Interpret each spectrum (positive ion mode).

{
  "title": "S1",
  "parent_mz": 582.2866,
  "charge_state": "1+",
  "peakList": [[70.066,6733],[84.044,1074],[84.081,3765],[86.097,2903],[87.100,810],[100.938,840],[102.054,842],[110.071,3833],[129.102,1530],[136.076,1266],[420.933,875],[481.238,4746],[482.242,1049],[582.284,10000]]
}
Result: Small ions: 136.076 C8H10NO+, 110.071 C5H8N3+, 102.054 C4H8NO2+, 86.097 C5H12N+, 84.081 C5H10N+, 84.044 C4H6NO+, 70.066 C4H8N+. Possible markers: 136.076 (tyrosine immonium), 110.071 (histidine immonium), 86.097 (leucine or isoleucine immonium). Ranked ion formulas (unconfirmed): C37H36N5O2+ 0.08. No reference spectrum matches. Observed at 0.7 min.

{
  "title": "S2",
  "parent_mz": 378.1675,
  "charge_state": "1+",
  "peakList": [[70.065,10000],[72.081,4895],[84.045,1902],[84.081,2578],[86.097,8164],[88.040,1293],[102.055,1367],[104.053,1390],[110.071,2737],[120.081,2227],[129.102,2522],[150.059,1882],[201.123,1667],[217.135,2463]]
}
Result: Tentative composition C15H28N3O6S+. Observed at 0.7 min.
Peaks: 70.065 C4H8N+; 72.081 C4H10N+; 84.045 C4H6NO+; 84.081 C5H10N+; 86.097 C5H12N+; 88.040 C3H6NO2+; 102.055 C4H8NO2+; 104.053 C4H10NS+; 110.071 C5H8N3+; 120.081 C8H10N+; 150.059 C5H12NO2S+; 201.123 C9H17N2O3+

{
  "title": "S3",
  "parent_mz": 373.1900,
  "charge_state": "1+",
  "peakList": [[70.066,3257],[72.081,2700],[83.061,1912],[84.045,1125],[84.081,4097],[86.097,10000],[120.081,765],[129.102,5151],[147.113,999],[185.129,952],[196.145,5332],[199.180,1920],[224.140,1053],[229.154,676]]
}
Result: Tentative composition C16H29N4O4S+. Another ion of the same compound would help confirm this. Observed at 1.4 min.
Peaks: 70.066 C4H8N+; 72.081 C4H10N+; 83.061 C4H7N2+; 84.045 C4H6NO+; 84.081 C5H10N+; 86.097 C5H12N+; 120.081 C8H10N+; 147.113 C6H15N2O2+; 185.129 C9H17N2O2+; 196.145 C10H18N3O+; 199.180 C11H23N2O+; 224.140 C11H18N3O2+; 229.154 C11H21N2O3+

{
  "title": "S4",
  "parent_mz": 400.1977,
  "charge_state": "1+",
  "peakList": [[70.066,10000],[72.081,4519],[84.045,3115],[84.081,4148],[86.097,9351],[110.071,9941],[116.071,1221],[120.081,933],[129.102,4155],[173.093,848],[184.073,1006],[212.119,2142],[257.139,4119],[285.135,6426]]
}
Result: Small ions: 120.081 C8H10N+, 116.071 C5H10NO2+, 110.071 C5H8N3+, 86.097 C5H12N+, 84.081 C5H10N+, 84.045 C4H6NO+, 72.081 C4H10N+, 70.066 C4H8N+. Possible markers: 110.071 (histidine immonium), 84.081 (lysine or pipecolate immonium), 84.045 (glutamate or glutamine fragment). Ranked ion formulas (unconfirmed): C20H26N5O4+ 0.28. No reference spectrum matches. Observed at 1.7 min.

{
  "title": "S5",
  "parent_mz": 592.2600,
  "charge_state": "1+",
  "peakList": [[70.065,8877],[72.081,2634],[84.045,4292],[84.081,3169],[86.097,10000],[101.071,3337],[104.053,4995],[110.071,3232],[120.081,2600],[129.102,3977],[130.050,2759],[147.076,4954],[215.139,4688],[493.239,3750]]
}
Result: Tentative composition C25H39N5NaO10+. Another ion of the same compound would help confirm this. Observed at 2.0 min.
Peaks: 70.065 C4H8N+; 72.081 C4H10N+; 84.045 C4H6NO+; 84.081 C5H10N+; 86.097 C5H12N+; 101.071 C4H9N2O+; 110.071 C5H8N3+; 120.081 C8H10N+; 130.050 C5H8NO3+; 147.076 C5H11N2O3+; 215.139 C10H19N2O3+

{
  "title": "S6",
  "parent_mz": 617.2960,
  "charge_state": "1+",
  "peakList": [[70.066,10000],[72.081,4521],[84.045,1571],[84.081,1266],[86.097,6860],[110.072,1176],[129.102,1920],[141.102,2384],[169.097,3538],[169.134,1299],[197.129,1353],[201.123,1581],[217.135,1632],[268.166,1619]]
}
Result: Small ions: 169.097 C8H13N2O2+, 141.102 C7H13N2O+, 86.097 C5H12N+, 84.081 C5H10N+, 84.045 C4H6NO+, 72.081 C4H10N+, 70.066 C4H8N+. Possible markers: 86.097 (leucine or isoleucine immonium), 84.045 (glutamate or glutamine fragment), 70.066 (proline immonium). No formula scored well. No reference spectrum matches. Observed at 2.7 min.

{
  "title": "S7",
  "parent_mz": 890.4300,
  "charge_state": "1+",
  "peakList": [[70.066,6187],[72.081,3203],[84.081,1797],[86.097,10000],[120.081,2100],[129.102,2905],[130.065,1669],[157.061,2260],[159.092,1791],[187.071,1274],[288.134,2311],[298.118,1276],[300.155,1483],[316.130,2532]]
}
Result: Small ions: 159.092 C10H11N2+, 130.065 C9H8N+, 120.081 C8H10N+, 86.097 C5H12N+, 84.081 C5H10N+, 72.081 C4H10N+, 70.066 C4H8N+. Possible markers: 159.092 (tryptophan immonium), 130.065 (indole methylene), 120.081 (phenylalanine immonium). No formula scored well. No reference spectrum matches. Observed at 3.0 min.

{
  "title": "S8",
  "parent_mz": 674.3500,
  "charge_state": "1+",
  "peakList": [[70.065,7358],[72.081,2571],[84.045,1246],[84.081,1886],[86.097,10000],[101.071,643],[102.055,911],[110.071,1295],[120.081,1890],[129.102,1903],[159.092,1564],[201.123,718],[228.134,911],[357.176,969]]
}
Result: Small ions: 159.092 C10H11N2+, 120.081 C8H10N+, 110.071 C5H8N3+, 102.055 C4H8NO2+, 101.071 C4H9N2O+, 86.097 C5H12N+, 84.081 C5H10N+, 84.045 C4H6NO+, 72.081 C4H10N+, 70.065 C4H8N+. Possible markers: 159.092 (tryptophan immonium), 120.081 (phenylalanine immonium), 86.097 (leucine or isoleucine immonium). No formula scored well. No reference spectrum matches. Observed at 3.3 min.

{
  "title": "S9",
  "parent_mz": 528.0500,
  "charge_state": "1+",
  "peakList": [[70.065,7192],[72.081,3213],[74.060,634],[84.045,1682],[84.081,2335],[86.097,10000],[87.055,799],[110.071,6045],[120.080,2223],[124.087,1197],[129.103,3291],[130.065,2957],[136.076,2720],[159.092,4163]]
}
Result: Small ions: 159.092 C10H11N2+, 136.076 C8H10NO+, 130.065 C9H8N+, 124.087 C6H10N3+, 120.080 C8H10N+, 110.071 C5H8N3+, 87.055 C3H7N2O+, 86.097 C5H12N+, 84.081 C5H10N+, 84.045 C4H6NO+, 74.060 C3H8NO+, 72.081 C4H10N+, 70.065 C4H8N+. Possible markers: 159.092 (tryptophan immonium), 136.076 (tyrosine immonium), 130.065 (indole methylene). No formula scored well. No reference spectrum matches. Observed at 3.8 min.

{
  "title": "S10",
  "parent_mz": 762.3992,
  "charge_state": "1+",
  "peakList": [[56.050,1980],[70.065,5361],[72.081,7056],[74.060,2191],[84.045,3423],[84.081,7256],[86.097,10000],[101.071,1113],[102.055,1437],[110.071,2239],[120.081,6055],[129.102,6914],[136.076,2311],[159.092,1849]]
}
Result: Small ions: 159.092 C10H11N2+, 136.076 C8H10NO+, 120.081 C8H10N+, 110.071 C5H8N3+, 102.055 C4H8NO2+, 101.071 C4H9N2O+, 86.097 C5H12N+, 84.081 C5H10N+, 84.045 C4H6NO+, 74.060 C3H8NO+, 72.081 C4H10N+, 70.065 C4H8N+, 56.050 C3H6N+. Possible markers: 159.092 (tryptophan immonium), 136.076 (tyrosine immonium), 120.081 (phenylalanine immonium). No formula scored well. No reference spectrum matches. Observed at 4.0 min.

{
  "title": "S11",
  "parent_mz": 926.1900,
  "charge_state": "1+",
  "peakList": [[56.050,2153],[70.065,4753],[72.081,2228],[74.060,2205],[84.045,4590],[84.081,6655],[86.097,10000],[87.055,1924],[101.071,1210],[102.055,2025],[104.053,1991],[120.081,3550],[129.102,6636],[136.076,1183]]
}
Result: Small ions: 136.076 C8H10NO+, 120.081 C8H10N+, 102.055 C4H8NO2+, 101.071 C4H9N2O+, 87.055 C3H7N2O+, 86.097 C5H12N+, 84.081 C5H10N+, 84.045 C4H6NO+, 74.060 C3H8NO+, 72.081 C4H10N+, 70.065 C4H8N+, 56.050 C3H6N+. Possible markers: 120.081 (phenylalanine immonium), 86.097 (leucine or isoleucine immonium), 84.081 (lysine or pipecolate immonium). No formula scored well. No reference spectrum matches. Observed at 4.2 min.

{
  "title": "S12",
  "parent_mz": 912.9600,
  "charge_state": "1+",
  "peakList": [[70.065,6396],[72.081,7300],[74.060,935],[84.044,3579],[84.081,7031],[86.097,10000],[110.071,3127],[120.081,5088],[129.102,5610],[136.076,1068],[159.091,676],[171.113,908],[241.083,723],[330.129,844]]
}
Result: Small ions: 159.091 C10H11N2+, 136.076 C8H10NO+, 120.081 C8H10N+, 110.071 C5H8N3+, 86.097 C5H12N+, 84.081 C5H10N+, 84.044 C4H6NO+, 74.060 C3H8NO+, 72.081 C4H10N+, 70.065 C4H8N+. Possible markers: 120.081 (phenylalanine immonium), 110.071 (histidine immonium), 86.097 (leucine or isoleucine immonium). No formula scored well. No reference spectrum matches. Observed at 4.3 min.

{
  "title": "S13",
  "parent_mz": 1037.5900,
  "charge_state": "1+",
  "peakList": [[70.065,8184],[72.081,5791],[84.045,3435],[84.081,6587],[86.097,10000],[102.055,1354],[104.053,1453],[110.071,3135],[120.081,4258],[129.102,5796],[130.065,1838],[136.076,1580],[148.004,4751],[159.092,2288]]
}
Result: Small ions: 159.092 C10H11N2+, 136.076 C8H10NO+, 130.065 C9H8N+, 120.081 C8H10N+, 110.071 C5H8N3+, 102.055 C4H8NO2+, 86.097 C5H12N+, 84.081 C5H10N+, 84.045 C4H6NO+, 72.081 C4H10N+, 70.065 C4H8N+. Possible markers: 159.092 (tryptophan immonium), 136.076 (tyrosine immonium), 130.065 (indole methylene). No formula scored well. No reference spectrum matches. Observed at 4.6 min.

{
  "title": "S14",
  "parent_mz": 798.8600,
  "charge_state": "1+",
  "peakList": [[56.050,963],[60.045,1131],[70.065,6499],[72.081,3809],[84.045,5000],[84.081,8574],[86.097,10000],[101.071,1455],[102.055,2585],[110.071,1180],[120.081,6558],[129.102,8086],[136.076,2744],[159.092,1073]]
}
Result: Small ions: 159.092 C10H11N2+, 136.076 C8H10NO+, 120.081 C8H10N+, 110.071 C5H8N3+, 102.055 C4H8NO2+, 101.071 C4H9N2O+, 86.097 C5H12N+, 84.081 C5H10N+, 84.045 C4H6NO+, 72.081 C4H10N+, 70.065 C4H8N+, 60.045 C2H6NO+, 56.050 C3H6N+. Possible markers: 136.076 (tyrosine immonium), 120.081 (phenylalanine immonium), 86.097 (leucine or isoleucine immonium). No formula scored well. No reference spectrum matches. Observed at 4.9 min.

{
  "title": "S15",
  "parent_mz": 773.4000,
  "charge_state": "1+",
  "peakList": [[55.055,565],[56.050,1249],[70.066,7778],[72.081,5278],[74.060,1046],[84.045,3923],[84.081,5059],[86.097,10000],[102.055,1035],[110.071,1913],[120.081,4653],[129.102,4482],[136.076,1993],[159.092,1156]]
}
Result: Small ions: 159.092 C10H11N2+, 136.076 C8H10NO+, 120.081 C8H10N+, 110.071 C5H8N3+, 102.055 C4H8NO2+, 86.097 C5H12N+, 84.081 C5H10N+, 84.045 C4H6NO+, 74.060 C3H8NO+, 72.081 C4H10N+, 70.066 C4H8N+, 56.050 C3H6N+, 55.055 C4H7+. Possible markers: 136.076 (tyrosine immonium), 120.081 (phenylalanine immonium), 110.071 (histidine immonium). No formula scored well. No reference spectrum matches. Observed at 4.9 min.

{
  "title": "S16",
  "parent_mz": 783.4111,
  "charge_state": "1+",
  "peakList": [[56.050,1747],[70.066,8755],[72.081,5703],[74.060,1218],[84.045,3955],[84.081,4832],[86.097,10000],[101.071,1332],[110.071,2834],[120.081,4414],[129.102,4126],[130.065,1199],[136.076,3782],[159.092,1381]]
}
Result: Small ions: 159.092 C10H11N2+, 136.076 C8H10NO+, 130.065 C9H8N+, 120.081 C8H10N+, 110.071 C5H8N3+, 101.071 C4H9N2O+, 86.097 C5H12N+, 84.081 C5H10N+, 84.045 C4H6NO+, 74.060 C3H8NO+, 72.081 C4H10N+, 70.066 C4H8N+, 56.050 C3H6N+. Possible markers: 136.076 (tyrosine immonium), 120.081 (phenylalanine immonium), 110.071 (histidine immonium). No formula scored well. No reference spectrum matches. Observed at 5.1 min.

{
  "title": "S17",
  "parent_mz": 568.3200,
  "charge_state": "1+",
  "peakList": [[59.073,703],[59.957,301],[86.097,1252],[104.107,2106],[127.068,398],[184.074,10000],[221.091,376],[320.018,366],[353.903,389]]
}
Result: Small ions: 104.107 C5H14NO+, 86.097 C5H12N+. Possible markers: 104.107 (choline). No formula scored well. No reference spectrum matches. Observed at 5.5 min.

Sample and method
Sample origin: Mus musculus
MS platform: Q Exactive
Sample: extract: methanol-water (1:1); method: reverse phase C18, positive ESI, Q Exactive; material: duodenum
Study: ABX 3D Mouse Plates 1-16
Accession: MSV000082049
